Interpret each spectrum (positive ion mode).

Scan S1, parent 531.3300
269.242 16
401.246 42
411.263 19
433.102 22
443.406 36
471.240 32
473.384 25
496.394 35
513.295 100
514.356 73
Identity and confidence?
Best ion formula, uncertain: C31H47O7+. Much of the strong signal is not assigned to this ion. Retention 0.8 min.

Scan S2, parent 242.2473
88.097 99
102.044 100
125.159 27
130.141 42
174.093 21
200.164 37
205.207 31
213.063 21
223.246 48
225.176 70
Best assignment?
No annotation. Retention 8.1 min.

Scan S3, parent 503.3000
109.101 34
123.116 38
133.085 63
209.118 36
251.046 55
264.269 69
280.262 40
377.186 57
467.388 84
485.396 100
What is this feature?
By mass alone: 133.085 C6H13O3+, 123.116 C9H15+, 109.101 C8H13+. Commonly read as 133.085 (polyethylene glycol unit), though other structures fit. Retention 8.6 min.

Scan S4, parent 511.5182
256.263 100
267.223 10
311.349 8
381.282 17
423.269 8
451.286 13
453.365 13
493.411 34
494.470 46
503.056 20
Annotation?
Best ion formula, uncertain: C32H67N2O2+. Much of the strong signal is not assigned to this ion. Retention 9.4 min.

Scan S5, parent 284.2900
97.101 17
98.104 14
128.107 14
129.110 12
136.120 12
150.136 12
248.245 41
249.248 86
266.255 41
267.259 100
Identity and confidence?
Unassigned. Retention 9.6 min.

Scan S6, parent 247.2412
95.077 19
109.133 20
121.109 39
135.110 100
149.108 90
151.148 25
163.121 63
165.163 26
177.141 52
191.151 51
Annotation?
The ion is C18H31+. A better scan would help confirm this. Much of the strong signal is not assigned to this ion. Retention 9.8 min.

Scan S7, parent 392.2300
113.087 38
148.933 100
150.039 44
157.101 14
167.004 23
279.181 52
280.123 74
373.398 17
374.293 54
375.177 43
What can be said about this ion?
By mass alone: 157.101 C12H13+. Retention 14.1 min.

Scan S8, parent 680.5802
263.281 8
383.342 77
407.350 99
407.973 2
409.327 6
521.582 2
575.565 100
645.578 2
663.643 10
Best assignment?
The ion is C41H78NO6+. Likely class: Glycerolipids. A better scan would help confirm this. Retention 24.1 min.
Annotated peaks: 407.350 = C26H47O3+

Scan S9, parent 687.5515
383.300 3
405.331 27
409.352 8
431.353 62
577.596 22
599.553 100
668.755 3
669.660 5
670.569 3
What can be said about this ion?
The ion is C41H76NaO6+. A better scan would help confirm this. Retention 24.8 min.

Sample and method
Species: Homo sapiens
MS platform: LTQ Velos ETD
Run details: material: blood plasma; clinical group: reference population, no known metabolic disease; method: LC-MS/MS lipidomics positive mode
Data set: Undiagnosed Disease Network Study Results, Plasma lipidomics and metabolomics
